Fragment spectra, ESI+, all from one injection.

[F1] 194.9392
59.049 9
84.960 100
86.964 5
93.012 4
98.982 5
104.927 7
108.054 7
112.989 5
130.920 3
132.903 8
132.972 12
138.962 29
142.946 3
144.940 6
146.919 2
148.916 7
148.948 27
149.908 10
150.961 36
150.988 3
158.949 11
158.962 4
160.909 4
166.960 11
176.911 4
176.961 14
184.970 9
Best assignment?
Likely inorganic or metal-containing ion. A better scan would help confirm this. (p = 0.70). Observed at 24.7 min.

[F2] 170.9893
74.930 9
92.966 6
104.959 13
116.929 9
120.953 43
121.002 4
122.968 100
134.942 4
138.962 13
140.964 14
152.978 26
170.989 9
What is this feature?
Likely inorganic or metal-containing ion. (p = 0.80). Observed at 24.9 min.

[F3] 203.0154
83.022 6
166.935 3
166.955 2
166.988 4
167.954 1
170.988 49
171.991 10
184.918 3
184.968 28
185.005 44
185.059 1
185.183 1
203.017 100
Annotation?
Likely inorganic or metal-containing ion. A better scan would help confirm this. (p = 0.70). Observed at 24.8 min.

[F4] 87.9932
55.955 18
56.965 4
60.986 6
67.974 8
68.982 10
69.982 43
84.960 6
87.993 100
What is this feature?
Likely inorganic or metal-containing ion. (p = 0.80). Observed at 24.7 min.

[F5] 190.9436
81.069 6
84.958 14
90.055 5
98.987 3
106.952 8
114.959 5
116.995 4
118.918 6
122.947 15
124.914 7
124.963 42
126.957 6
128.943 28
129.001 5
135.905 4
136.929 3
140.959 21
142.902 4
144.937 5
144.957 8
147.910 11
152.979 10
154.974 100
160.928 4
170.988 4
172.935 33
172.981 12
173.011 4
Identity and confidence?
Likely inorganic or metal-containing ion. (p = 0.80). Observed at 24.9 min.

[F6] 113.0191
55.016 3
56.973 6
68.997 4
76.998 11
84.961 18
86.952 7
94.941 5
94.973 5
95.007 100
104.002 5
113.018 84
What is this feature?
Neutral losses: H2O to 95.007, 2 H2O to 76.998. Formula: undetermined. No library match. Observed at 24.6 min.

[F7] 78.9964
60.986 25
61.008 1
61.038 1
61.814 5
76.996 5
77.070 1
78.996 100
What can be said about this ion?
Likely inorganic or metal-containing ion. A better scan would help confirm this. (p = 0.78). Observed at 24.9 min.

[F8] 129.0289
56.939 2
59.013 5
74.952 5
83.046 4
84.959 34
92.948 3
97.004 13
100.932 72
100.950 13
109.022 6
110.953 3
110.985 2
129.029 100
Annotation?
Likely inorganic or metal-containing ion. (p = 0.80). Observed at 24.7 min.

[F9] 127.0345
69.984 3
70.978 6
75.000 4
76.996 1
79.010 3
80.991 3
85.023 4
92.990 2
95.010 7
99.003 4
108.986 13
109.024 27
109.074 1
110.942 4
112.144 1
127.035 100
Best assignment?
Likely magnesium adduct ion: MgC3H7N2O2+. A better scan would help confirm this. (p = 0.66). Observed at 24.7 min.

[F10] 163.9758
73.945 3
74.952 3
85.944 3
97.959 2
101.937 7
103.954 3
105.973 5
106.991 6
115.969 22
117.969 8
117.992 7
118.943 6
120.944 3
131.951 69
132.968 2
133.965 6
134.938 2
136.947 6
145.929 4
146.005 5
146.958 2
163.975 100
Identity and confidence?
Likely inorganic or metal-containing ion. (p = 0.80). Observed at 24.9 min.

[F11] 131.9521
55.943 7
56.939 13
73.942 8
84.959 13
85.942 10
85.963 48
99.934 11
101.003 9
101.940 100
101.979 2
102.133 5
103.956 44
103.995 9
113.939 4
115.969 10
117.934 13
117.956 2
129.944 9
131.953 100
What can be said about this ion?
Likely inorganic or metal-containing ion. (p = 0.80). Observed at 24.8 min.

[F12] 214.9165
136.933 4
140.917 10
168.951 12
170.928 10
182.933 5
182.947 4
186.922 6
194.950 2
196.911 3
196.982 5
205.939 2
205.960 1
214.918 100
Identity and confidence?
Likely inorganic or metal-containing ion. A better scan would help confirm this. (p = 0.75). Observed at 24.7 min.

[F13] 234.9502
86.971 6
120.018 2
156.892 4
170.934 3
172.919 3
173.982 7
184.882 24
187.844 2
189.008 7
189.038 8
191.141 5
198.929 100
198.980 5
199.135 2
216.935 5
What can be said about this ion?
Likely inorganic or metal-containing ion. A better scan would help confirm this. (p = 0.71). Observed at 24.8 min.

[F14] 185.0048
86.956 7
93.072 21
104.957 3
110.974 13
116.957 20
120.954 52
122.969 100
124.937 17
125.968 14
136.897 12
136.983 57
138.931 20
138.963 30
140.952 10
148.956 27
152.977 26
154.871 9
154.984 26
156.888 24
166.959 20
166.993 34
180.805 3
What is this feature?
Likely inorganic or metal-containing ion. (p = 0.80). Observed at 24.9 min.

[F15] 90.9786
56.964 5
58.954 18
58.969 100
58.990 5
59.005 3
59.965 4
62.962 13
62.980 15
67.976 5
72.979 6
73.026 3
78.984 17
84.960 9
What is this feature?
Likely inorganic or metal-containing ion. (p = 0.80). Observed at 24.9 min.

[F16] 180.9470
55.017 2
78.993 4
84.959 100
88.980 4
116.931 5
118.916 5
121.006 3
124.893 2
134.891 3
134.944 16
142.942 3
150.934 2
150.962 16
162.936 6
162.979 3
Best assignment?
Likely inorganic or metal-containing ion. (p = 0.80). Observed at 24.7 min.

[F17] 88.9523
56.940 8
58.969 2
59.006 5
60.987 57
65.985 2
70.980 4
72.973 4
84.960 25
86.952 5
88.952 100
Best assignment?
Likely inorganic or metal-containing ion. (p = 0.80). Observed at 24.8 min.

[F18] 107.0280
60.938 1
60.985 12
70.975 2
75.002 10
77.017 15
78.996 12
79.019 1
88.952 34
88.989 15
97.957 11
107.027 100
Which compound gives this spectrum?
Neutral losses: C2H4 to 78.996, CH2O to 77.017, CH4O to 75.002, C2H6O to 60.985. Formula: undetermined. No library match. Observed at 24.7 min.

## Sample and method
Organism: Mus musculus
Mass spectrometer: 6545 Q-TOF LC/MS
Preparation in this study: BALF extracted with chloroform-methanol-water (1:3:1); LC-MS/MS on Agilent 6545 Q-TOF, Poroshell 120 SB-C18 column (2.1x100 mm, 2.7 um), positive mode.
Latitude and longitude as deposited: 40.00 N, 83.02 W
Health: ARDS model
Material: bronchoalveolar lavage fluid
Treatment: LPS ARDS plus IL10 engineered EVs
Extract: chloroform-methanol-water (1:3:1)
Title: Metadata upload MSV000089900 -GNPS - Untargeted metabolomics of mice BALF (treatment of ARDS with engineered EVs) (POSITIVE mode)
Accession: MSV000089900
